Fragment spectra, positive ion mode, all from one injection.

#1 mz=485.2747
79.055	357	C6H7+
81.070	415	C6H9+
91.054	720	C7H7+
93.070	455	C7H9+
95.086	339	C7H11+
105.070	543	C8H9+
107.086	351	C8H11+
119.086	529	C9H11+
121.101	588	C9H13+
131.086	591	C10H11+
133.101	999	C10H13+
135.117	448	C10H15+
145.101	430	C11H13+
147.117	811	C11H15+
171.117	487	C13H15+
213.164	768	C16H21+
231.175	409	C16H23O+
313.274	578	C19H37O3+
Interpretation: A weak lead: MGMG 16:4, C25H40O9, [M+H]+. Retention 539 s.

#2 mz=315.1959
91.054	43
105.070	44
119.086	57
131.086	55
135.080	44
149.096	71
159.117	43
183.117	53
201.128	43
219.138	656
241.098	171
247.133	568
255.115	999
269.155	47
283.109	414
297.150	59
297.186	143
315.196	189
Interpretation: Tentative composition C20H27O3+. Retention 542 s.

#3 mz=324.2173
95.086	92	C7H11+
97.101	119	C7H13+
107.086	128	C8H11+
109.101	104	C8H13+
119.086	90	C9H11+
125.096	111	C8H13O+
135.081	112	C9H11O+
141.092	93	C8H13O2+
159.081	422	C11H11O+
161.097	109	C11H13O+
215.144	106	C15H19O+
233.154	177	C15H21O2+ (loss of C3H9NO2)
253.159	117	C18H21O+ (loss of H9NO3)
261.185	101	C17H25O2+ (loss of CH5NO2)
271.170	387	C18H23O2+ (loss of 2 H2O + NH3)
289.180	999	C18H25O3+ (loss of H2O + NH3)
307.154	98
307.191	215	C18H27O4+ (loss of NH3)
Interpretation: A weak lead: FA 18:5;O2, C18H26O4, [M+NH4]+. Retention 543 s.

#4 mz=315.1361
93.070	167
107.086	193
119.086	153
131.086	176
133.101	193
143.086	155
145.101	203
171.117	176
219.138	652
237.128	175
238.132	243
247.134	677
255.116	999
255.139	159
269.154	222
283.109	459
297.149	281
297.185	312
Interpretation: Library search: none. Formula candidates: C15H24O5P+ (score 0.44, explains 66%). Precursor loses CH4O to 283.109, C2H4O2 to 255.116. Low-mass fragments fit 171.117 C13H15+, 145.101 C11H13+, 143.086 C11H11+, 133.101 C10H13+, 131.086 C10H11+, 119.086 C9H11+, 107.086 C8H11+, 93.070 C7H9+. Retention 544 s.

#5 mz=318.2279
81.070	70	C6H9+
95.086	92	C7H11+
99.044	70	C5H7O2+
109.101	66	C8H13+
113.060	999	C6H9O2+
121.102	80	C9H13+
149.096	97	C10H13O+
171.117	71	C13H15+
181.159	144	C12H21O+
223.170	70	C14H23O2+ (loss of C2H9NO3)
241.122	79
251.165	211	C15H23O3+ (loss of CH9NO2)
255.138	117
269.175	665	C15H25O4+ (loss of CH7NO)
283.134	87
283.169	153
301.143	105
301.180	215
Interpretation: Likely formula C16H28O5 ([M+NH4]+, ion C16H32NO5+). Retention 545 s.

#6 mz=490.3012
79.055	220	C6H7+
81.070	216	C6H9+
93.070	285	C7H9+
95.086	200	C7H11+
107.086	235	C8H11+
109.101	224	C8H13+
117.055	346	C5H9O3+
119.086	154	C9H11+
121.101	606	C9H13+
131.086	188	C10H11+
133.101	196	C10H13+
135.117	584	C10H15+
145.101	214	C11H13+
159.117	210	C12H15+
184.073	161	C9H12O4+•
191.180	177	C14H23+
201.164	999	C15H21+
219.175	871	C15H23O+
Interpretation: Tentative composition C24H44NO9+. Retention 545 s.

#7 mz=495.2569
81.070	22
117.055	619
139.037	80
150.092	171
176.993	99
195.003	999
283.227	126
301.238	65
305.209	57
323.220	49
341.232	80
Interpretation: Tentative composition C24H40NaO9+. Another ion of the same compound would help confirm this. Retention 546 s.

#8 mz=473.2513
98.984	76	H4O4P+
117.055	999	C5H9O3+
155.011	124	C3H8O5P+
173.021	45	C3H10O6P+
197.021	41	C5H10O6P+
253.047	71	C8H14O7P+
283.227	55	C17H31O3+
301.238	261	C17H33O4+
Interpretation: A weak lead: LPG 14:0;O, C20H41O10P, [M+H]+. Retention 546 s.

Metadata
Source given for the study: Ocean Environmental Samples
Acquired on: Q Exactive
Method: Q Exactive
Study: 220420 EcoHABMBARI0421 EnvMetabOrbi
